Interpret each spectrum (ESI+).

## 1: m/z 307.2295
271.208; 999 C19H27O+ (2 H2O lost) / 180.104; 490 / 253.197; 473 C19H25+ (3 H2O lost) / 307.233; 232 / 289.216; 231 C19H29O2+ (H2O lost) / 272.211; 191 / 126.092; 188 / 159.120; 170 / 305.159; 162 / 244.131; 134
Result: Composition C19H31O3+; not identified further. This scan alone may not settle the call. tR 3.4 min.
Ranked candidates for C19H30O3 [M+H]+: CC12CC(O)C3C(CCC4CC(O)CCC43C)C1CCC2=O, p=27%; 3beta,7alpha-dihydroxy-5alpha-androstan-17-one, CC12CCC3C(C(O)CC4CC(O)CCC43C)C1CCC2=O, p=7%; O=C1CCC2C(CCC3C2CCC2(CCO)C(O)CCC32)C1, p=5%; none of these, p=61%

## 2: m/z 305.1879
180.103; 999 C10H14NO2+ / 166.087; 497 C9H12NO2+ / 271.207; 265 / 81.068; 198 C6H9+ / 289.155; 183 C16H21N2O3+ (CH4 lost) / 245.163; 161 C15H21N2O+ (C2H4O2 lost) / 175.112; 158 C12H15O+ / 289.684; 155 / 174.083; 146 / 161.132; 137 C12H17+
Result: Ion formula probably C17H25N2O3+. This scan alone may not settle the call. tR 3.5 min.

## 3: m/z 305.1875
180.104; 999 C10H14NO2+ / 305.186; 894 precursor / 130.065; 818 C9H8N+ / 137.027; 347 / 290.175; 185 / 86.096; 177 C5H12N+ / 301.692; 173 / 138.094; 170 / 167.093; 166 / 239.136; 166
Result: Ion formula probably C17H25N2O3+. This scan alone may not settle the call. tR 3.5 min.

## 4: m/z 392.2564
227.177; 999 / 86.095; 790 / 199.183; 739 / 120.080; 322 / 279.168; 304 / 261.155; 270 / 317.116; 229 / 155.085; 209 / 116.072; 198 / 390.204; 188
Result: Ion formula probably C21H34N3O4+. tR 3.6 min.

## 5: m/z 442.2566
327.191; 999 C16H27N2O5+ / 200.130; 653 / 228.124; 557 C11H18NO4+ / 215.141; 476 / 116.070; 413 C5H10NO2+ / 120.083; 373 / 136.077; 307 C8H10NO+ / 86.096; 294 C5H12N+ / 231.170; 243 C11H23N2O3+ / 440.294; 198
Result: [M+H]+ of C21H35N3O7; a weak lead is COC(=O)CCC(=O)NC(CC(C)C)C(=O)NC(C(=O)N1CCCC1C(=O)O)C(C)C or something close to it. Class: Carboxylic acids and derivatives. This scan alone may not settle the call. tR 3.4 min.
Ranked candidates for C21H35N3O7 [M+H]+: COC(=O)CCC(=O)NC(CC(C)C)C(=O)NC(C(=O)N1CCCC1C(=O)O)C(C)C, p=9%; CC(C)CC(NC(=O)CCCC(=O)O)C(=O)NC(C(=O)N1CCCC1C(=O)O)C(C)C (in silico), p=3%; none of these, p=88%

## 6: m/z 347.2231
329.214; 999 C21H29O3+ (H2O lost) / 347.224; 684 precursor / 311.201; 407 C21H27O2+ (2 H2O lost) / 330.219; 201 / 159.117; 147 C12H15+ / 147.120; 140 / 145.103; 114 C11H13+ / 312.199; 113 / 161.136; 97 / 283.204; 97 C20H27O+ (CH2O2 + H2O lost)
Result: C21H31O4+; most likely C21H30O4 as [M+H]+. No structure assigned. tR 3.5 min.
Ranked candidates: CC12CCC(O)CC1=CCC1C2CCC2(C)C1CC1OC12C(=O)CO as [M+H]+, p=23%; CC12CCC(O)CC1=CCC1C2CCC2(C)C3C4COC12OC3CO4 as [M+H]+, p=10%; 3a,11b,21-Trihydroxy-20-oxo-5b-pregnan-18-al, CC12CCC(O)CC1CCC1C2C(O)CC2(C=O)C(C(=O)CO)CCC12 as [M+H-H2O]+, p=4%; none of these, p=63%

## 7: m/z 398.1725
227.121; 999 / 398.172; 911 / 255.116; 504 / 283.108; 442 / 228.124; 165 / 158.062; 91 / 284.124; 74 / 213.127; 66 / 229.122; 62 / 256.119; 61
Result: C21H24N3O5+; most likely C21H23N3O5 as [M+H]+. No structure assigned. tR 3.5 min.

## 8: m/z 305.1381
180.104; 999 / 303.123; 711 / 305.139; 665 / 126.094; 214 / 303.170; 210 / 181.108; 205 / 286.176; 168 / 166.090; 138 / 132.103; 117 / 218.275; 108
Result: Ion formula probably C15H22NaO5+. Another ion of the same compound would help confirm this. Some main peaks are unassigned, so the spectrum may be mixed. tR 3.4 min.

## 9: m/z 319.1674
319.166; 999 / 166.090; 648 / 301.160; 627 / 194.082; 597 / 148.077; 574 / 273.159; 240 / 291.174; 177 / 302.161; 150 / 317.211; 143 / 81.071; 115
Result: Composition C17H23N2O4+; not identified further. This scan alone may not settle the call. tR 3.7 min.

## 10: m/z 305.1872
180.104; 999 C10H14NO2+ / 305.190; 355 / 289.148; 261 / 166.086; 125 C9H12NO2+ / 303.169; 120 / 235.191; 118 / 287.120; 111 / 95.083; 106 / 246.147; 95 C15H20NO2+ (C2H5NO lost) / 272.142; 92
Result: Ion formula probably C17H25N2O3+. This scan alone may not settle the call. tR 3.5 min.

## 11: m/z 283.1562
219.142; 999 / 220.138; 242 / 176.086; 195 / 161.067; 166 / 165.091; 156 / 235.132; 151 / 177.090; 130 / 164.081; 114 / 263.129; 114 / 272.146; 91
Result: Composition C15H23O5+; not identified further. This scan alone may not settle the call. Some main peaks are unassigned, so the spectrum may be mixed. tR 3.4 min.

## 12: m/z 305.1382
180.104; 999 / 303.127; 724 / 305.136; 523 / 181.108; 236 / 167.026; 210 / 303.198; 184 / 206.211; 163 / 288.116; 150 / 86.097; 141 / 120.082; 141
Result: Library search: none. No formula scored well. Fragments with one fitting formula: 86.097 C5H12N+. tR 3.4 min.

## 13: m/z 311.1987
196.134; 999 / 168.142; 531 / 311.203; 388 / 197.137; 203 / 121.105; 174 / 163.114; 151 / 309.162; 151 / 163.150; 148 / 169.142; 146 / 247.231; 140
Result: Ion formula probably C16H27N2O4+. This scan alone may not settle the call. Some main peaks are unassigned, so the spectrum may be mixed. tR 3.6 min.

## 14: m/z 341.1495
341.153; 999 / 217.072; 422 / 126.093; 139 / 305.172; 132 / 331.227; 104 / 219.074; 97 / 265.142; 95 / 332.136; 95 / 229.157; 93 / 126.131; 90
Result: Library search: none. No formula scored well. Neutral losses: HCl to 305.172. tR 3.6 min.

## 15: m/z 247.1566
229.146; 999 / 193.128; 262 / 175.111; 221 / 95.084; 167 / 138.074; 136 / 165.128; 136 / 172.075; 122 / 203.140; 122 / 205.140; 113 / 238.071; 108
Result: Ion formula probably C12H23O5+. This scan alone may not settle the call. tR 3.4 min.

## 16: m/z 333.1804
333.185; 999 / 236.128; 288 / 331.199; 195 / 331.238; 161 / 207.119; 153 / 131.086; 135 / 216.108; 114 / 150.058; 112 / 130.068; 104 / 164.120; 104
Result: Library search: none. No formula scored well. Fragments with one fitting formula: 131.086 C10H11+. tR 3.6 min.

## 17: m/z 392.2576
227.177; 999 / 120.082; 969 C8H10N+ / 392.255; 874 precursor / 261.162; 771 / 86.095; 663 C5H12N+ / 317.115; 650 / 199.183; 504 / 233.166; 491 C14H21N2O+ / 228.179; 370 / 390.203; 344
Result: [M+H]+ of C21H33N3O4; a weak lead is Phe-Ile-Leu, CCC(C)C(NC(=O)C(N)Cc1ccccc1)C(=O)NC(CC(C)C)C(=O)O or something close to it. This scan alone may not settle the call. tR 3.6 min.

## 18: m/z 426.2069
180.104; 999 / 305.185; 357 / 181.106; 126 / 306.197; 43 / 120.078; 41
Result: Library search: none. Candidate ion formulas, none certain: C16H32N3O10+ 0.08. tR 3.5 min.

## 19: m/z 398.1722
398.172; 999 precursor / 227.120; 957 C14H15N2O+ / 255.113; 394 C15H15N2O2+ / 283.110; 259 / 256.119; 138 / 213.122; 136 C10H17N2O3+ / 209.107; 86 C14H13N2+ / 86.096; 67 C5H12N+ / 158.064; 66 / 116.073; 60
Result: C21H24N3O5+; most likely C21H23N3O5 as [M+H]+. No structure assigned. tR 3.6 min.
Ranked candidates for C21H23N3O5 [M+H]+: O=C(Cc1c[nH]c2ccccc12)C(=O)N1CCCC1C(=O)N1CCCC1C(=O)O (in silico), p=21%; none of these, p=79%

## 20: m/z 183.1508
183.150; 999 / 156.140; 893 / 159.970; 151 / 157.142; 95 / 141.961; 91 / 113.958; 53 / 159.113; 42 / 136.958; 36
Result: Composition C10H19N2O+; not identified further. This scan alone may not settle the call. Some main peaks are unassigned, so the spectrum may be mixed. tR 3.5 min.

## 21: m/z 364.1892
364.188; 999 precursor / 336.194; 791 C17H26N3O4+ (CO lost) / 221.130; 268 / 320.198; 227 C17H26N3O3+ (CO2 lost) / 86.097; 210 C5H12N+ / 223.148; 165 C17H19+ / 292.206; 165 / 362.163; 161 / 193.141; 150 / 337.195; 136
Result: Ion formula probably C18H26N3O5+. This scan alone may not settle the call. tR 3.6 min.

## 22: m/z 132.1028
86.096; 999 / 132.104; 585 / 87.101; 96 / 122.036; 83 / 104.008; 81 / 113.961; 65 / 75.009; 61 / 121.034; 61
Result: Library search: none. Candidate ion formulas, none certain: C6H14NO2+ 0.35. Fragments with one fitting formula: 86.096 C5H12N+. Commonly read as 86.096 (leucine or isoleucine immonium), though other structures fit. tR 3.6 min.

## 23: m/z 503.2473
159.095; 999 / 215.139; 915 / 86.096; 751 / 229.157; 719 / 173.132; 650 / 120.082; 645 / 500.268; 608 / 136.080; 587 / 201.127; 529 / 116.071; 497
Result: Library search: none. No formula scored well. Fragments with one fitting formula: 116.071 C5H10NO2+, 86.096 C5H12N+. Commonly read as 86.096 (leucine or isoleucine immonium), though other structures fit. tR 3.4 min.

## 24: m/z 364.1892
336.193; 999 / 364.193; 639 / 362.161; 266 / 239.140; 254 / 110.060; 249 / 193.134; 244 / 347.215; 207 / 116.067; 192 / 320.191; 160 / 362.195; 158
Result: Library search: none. No formula scored well. Neutral losses: CO to 336.193. tR 3.5 min.

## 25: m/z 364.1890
364.190; 999 precursor / 336.191; 800 C17H26N3O4+ (CO lost) / 337.201; 319 / 292.210; 147 / 249.126; 121 / 362.188; 121 / 116.072; 109 C5H10NO2+ / 201.135; 97 / 251.110; 87 / 336.150; 84
Result: Ion formula probably C18H26N3O5+. This scan alone may not settle the call. tR 3.6 min.

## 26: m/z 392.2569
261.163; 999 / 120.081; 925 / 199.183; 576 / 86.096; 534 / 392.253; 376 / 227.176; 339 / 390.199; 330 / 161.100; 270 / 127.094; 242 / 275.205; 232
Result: Composition C21H34N3O4+; not identified further. This scan alone may not settle the call. Some main peaks are unassigned, so the spectrum may be mixed. tR 3.7 min.

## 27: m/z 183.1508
183.149; 999 precursor / 156.138; 825 C9H18NO+ (HCN lost) / 159.971; 365 / 141.961; 104 / 136.097; 85 / 144.024; 72 / 131.978; 70 / 141.052; 70 / 157.145; 70 / 173.010; 65
Result: C10H19N2O+; most likely C10H18N2O as [M+H]+. No structure assigned. This scan alone may not settle the call. tR 3.4 min.

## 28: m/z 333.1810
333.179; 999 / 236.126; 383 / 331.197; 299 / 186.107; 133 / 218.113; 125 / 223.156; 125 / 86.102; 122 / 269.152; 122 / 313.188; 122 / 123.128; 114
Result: Ion formula probably C16H26N2NaO4+. This scan alone may not settle the call. tR 3.6 min.

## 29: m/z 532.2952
478.262; 999 C26H40NO5S+ (3 H2O lost) / 460.255; 993 C26H38NO4S+ (H8O4 lost) / 86.096; 901 C5H12N+ / 530.318; 673 / 335.244; 490 C17H35O6+ / 496.273; 431 C26H42NO6S+ (2 H2O lost) / 136.076; 424 C8H10NO+ / 199.185; 349 / 126.022; 340 C2H8NO3S+ / 514.281; 290 C26H44NO7S+ (H2O lost)
Result: Composition C26H46NO8S+; not identified further. Class: Steroids and steroid derivatives. This scan alone may not settle the call. tR 3.4 min.

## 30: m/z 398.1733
227.120; 999 C14H15N2O+ / 398.176; 413 / 255.112; 294 C15H15N2O2+ / 283.107; 212 C16H15N2O3+ / 228.122; 179 / 158.063; 117 / 213.125; 98 / 209.111; 83 / 201.120; 55 / 256.118; 45
Result: C21H24N3O5+; most likely C21H23N3O5 as [M+H]+. No structure assigned. tR 3.5 min.
Ranked candidates for C21H23N3O5 [M+H]+: O=C(Cc1c[nH]c2ccccc12)C(=O)N1CCCC1C(=O)N1CCCC1C(=O)O (in silico), p=21%; none of these, p=79%

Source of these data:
Organism: Mus musculus
Instrument: maXis
Preparation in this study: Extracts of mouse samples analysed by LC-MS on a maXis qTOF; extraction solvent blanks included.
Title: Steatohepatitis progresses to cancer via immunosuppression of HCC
Tags: HCC, NAFLD, NASH
Repository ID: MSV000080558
